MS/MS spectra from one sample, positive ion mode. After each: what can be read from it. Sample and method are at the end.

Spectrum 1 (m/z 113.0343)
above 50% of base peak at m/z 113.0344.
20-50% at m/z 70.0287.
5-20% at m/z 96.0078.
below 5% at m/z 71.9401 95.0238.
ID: Precursor loses NH3 to 96.0078, HNCO to 70.0287. Likely Uracil, O=c1cc[nH]c(=O)[nH]1 (C4H4N2O2, [M+H]+). Class: Diazines. Estimated probability 0.80. Retention 188 s.
Candidates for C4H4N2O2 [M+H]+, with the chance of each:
  Uracil, O=c1cc[nH]c(=O)[nH]1, p=0.80
  not listed, p=0.20

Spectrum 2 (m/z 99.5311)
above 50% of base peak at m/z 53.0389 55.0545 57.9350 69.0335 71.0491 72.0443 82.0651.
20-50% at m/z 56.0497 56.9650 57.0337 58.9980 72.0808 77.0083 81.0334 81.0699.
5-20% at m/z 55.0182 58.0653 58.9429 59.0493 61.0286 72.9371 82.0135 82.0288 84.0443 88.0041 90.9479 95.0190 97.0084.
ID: Unknown. Retention 189 s.

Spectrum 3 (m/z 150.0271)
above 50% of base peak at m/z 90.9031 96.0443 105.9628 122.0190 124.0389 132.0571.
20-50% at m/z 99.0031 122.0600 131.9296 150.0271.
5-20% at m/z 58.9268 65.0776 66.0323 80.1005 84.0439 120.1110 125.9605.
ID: Ion formula C4H5N3NaO2+; adduct and structure open. Another ion of the same compound would help confirm this. Retention 189 s.

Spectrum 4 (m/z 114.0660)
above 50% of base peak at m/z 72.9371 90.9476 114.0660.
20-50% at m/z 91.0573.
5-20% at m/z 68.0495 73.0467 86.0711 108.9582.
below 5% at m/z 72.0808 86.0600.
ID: Ion formula C4H8N3O+; adduct and structure open. A better scan would help confirm this. Some main peaks are unassigned, so the spectrum may be mixed. Retention 189 s.

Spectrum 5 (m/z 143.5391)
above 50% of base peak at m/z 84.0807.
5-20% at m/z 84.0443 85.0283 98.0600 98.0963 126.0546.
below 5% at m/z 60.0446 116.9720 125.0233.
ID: No confident match or formula. Retention 192 s.

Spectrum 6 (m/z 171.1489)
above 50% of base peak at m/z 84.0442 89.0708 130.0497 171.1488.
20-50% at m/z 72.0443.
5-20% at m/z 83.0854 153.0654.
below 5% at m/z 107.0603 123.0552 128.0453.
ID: C9H19N2O+; most likely C9H18N2O as [M+H]+. No structure assigned. A better scan would help confirm this. Estimated probability 0.92. Retention 193 s.

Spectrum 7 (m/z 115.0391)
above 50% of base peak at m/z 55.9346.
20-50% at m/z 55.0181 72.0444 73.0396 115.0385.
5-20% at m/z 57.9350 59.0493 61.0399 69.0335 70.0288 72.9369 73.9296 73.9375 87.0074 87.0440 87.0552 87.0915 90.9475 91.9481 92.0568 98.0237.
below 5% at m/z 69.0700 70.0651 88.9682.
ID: Precursor loses CO to 87.0440, C2H4O2 to 55.0181. Main product ions: 87.0440 C4H7O2+, 69.0335 C4H5O+, 59.0493 C3H7O+, 55.0181 C3H3O+. C5H7O3+; most likely C5H6O3 as [M+H]+. No structure assigned. Some main peaks are unassigned, so the spectrum may be mixed. Retention 194 s.

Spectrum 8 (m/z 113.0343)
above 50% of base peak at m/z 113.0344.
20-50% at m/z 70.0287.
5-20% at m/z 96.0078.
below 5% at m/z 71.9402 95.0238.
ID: Precursor loses NH3 to 96.0078, HNCO to 70.0287. Fragments: 96.0078 C4H2NO2+, 95.0238 C4H3N2O+, 70.0287 C3H4NO+. Likely Uracil, O=c1cc[nH]c(=O)[nH]1 (C4H4N2O2, [M+H]+). Class: Diazines. Estimated probability 0.80. Retention 195 s.
Candidates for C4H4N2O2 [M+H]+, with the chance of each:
  Uracil, O=c1cc[nH]c(=O)[nH]1, p=0.80
  not listed, p=0.20

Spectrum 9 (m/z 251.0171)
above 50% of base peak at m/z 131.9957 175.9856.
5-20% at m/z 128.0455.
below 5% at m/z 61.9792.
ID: Precursor loses C2H5NO2 to 175.9856. Formula candidates: C5H8N4O6P+ 0.36; C6H8ClN4O5+ 0.16. Retention 195 s.

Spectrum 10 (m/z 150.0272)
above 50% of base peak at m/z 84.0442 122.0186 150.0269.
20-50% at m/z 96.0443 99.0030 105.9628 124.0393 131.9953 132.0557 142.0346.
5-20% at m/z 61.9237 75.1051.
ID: Ion formula C4H5N3NaO2+; adduct and structure open. Another ion of the same compound would help confirm this. Retention 196 s.

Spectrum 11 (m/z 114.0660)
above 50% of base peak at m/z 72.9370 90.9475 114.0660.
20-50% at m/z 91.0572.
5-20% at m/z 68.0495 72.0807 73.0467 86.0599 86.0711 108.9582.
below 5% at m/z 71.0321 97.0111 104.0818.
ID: Precursor loses CO to 86.0711. Ion formula C4H8N3O+; adduct and structure open. A better scan would help confirm this. Some main peaks are unassigned, so the spectrum may be mixed. Retention 196 s.

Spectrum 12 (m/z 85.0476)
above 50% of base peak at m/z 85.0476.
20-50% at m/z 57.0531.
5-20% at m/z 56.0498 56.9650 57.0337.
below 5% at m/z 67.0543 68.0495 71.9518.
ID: Precursor loses CO to 57.0531. Ion formula C4H6NO+; adduct and structure open. What was isolated is the M+1 isotope of that ion. Retention 196 s.

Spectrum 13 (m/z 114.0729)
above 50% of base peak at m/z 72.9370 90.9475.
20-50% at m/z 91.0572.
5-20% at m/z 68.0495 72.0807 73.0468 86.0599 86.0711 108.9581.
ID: Not annotated. Retention 197 s.

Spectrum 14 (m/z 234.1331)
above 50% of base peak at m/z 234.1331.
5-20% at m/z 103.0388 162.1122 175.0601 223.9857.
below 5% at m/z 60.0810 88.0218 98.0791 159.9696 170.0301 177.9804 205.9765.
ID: Precursor loses C3H9N to 175.0601. Main product ions: 175.0601 C7H11O5+, 162.1122 C7H16NO3+, 103.0388 C4H7O3+. C10H20NO5+; most likely C10H19NO5 as [M+H]+. No structure assigned. Estimated probability 0.78. Retention 197 s.
Candidates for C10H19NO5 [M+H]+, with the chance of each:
  CC(O)C(=O)OC(CC(=O)[O-])C[N+](C)(C)C (in silico), p=0.16
  Hydroxypropionylcarnitine, C[N+](C)(C)CC(CC(=O)[O-])OC(=O)CCO, p=0.06
  not listed, p=0.78

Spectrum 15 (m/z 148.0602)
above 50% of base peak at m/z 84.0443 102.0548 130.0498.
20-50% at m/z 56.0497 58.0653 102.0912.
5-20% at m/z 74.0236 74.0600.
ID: Precursor loses H2O to 130.0498, CH2O2 to 102.0548, CH2O2 + H2O to 84.0443, C2H2O3 to 74.0600. Main product ions: 130.0498 C5H8NO3+, 84.0443 C4H6NO+. Likely glutamic acid, NC(CCC(=O)O)C(=O)O (C5H9NO4, [M+H]+). Class: Carboxylic acids and derivatives. Estimated probability 0.89. Retention 197 s.
Candidates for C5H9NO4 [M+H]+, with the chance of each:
  glutamic acid, NC(CCC(=O)O)C(=O)O, p=0.89
  not listed, p=0.11

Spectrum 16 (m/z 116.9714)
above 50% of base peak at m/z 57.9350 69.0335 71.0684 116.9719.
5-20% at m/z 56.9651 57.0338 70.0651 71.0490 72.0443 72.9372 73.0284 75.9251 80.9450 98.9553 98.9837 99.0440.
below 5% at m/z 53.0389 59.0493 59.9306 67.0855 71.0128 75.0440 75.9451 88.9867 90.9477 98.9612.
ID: Reads as inorganic or metal-containing ion. A better scan would help confirm this. Estimated probability 0.78. Retention 198 s.

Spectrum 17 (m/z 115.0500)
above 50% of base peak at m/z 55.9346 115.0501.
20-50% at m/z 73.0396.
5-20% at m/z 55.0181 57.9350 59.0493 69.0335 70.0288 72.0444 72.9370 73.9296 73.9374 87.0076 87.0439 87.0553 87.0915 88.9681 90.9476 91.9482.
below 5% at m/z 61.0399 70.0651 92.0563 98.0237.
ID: Precursor loses C2H2O to 73.0396, HNCO to 72.0444. Fragments: 73.0396 C2H5N2O+, 55.0181 C3H3O+. C4H7N2O2+; most likely C4H6N2O2 as [M+H]+. No structure assigned. Retention 198 s.

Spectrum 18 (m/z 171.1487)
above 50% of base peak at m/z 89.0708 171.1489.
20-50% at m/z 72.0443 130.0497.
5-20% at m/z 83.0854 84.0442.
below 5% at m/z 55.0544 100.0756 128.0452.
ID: Fragment formulas: 89.0708 C3H9N2O+, 84.0442 C4H6NO+, 72.0443 C3H6NO+. Tentatively 3-Cyclohexyl-1,1-dimethylurea, CN(C)C(=O)NC1CCCCC1 or a related isomer (C9H18N2O, [M+H]+). Estimated probability 0.55. Retention 199 s.
Candidates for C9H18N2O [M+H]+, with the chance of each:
  3-Cyclohexyl-1,1-dimethylurea, CN(C)C(=O)NC1CCCCC1, p=0.32
  not listed, p=0.68

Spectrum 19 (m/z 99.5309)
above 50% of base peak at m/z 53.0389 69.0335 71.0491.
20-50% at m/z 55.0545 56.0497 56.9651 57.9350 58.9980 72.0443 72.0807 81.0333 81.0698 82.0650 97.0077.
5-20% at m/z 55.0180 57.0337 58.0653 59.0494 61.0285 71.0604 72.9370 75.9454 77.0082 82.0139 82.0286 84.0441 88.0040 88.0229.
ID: Unknown. Retention 199 s.

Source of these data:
Sample origin: Homo sapiens
Material: cord serum
Method: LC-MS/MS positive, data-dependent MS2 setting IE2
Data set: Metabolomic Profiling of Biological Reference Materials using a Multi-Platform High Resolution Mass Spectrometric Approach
Tags: Metabolomics, Biofluid
